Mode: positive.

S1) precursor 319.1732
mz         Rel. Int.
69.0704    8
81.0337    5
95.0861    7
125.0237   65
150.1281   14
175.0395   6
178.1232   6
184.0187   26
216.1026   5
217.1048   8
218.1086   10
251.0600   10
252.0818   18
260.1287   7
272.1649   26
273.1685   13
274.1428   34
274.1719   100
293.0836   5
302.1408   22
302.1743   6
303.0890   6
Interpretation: Ion formula C18H24NO4+; adduct and structure open. What was isolated is the M+1 isotope of that ion. It comes off at 11.9 min.

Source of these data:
Source given for the study: cereal vinegar sediment (food)
Mass spectrometer: Q Exactive HF-X
Study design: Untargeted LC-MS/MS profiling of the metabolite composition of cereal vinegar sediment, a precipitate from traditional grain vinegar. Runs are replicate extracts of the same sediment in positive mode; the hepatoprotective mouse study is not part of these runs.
This injection: extract: 80% methanol; method: positive mode, HSS T3, Q Exactive HF-X; material: cereal vinegar sediment
Project: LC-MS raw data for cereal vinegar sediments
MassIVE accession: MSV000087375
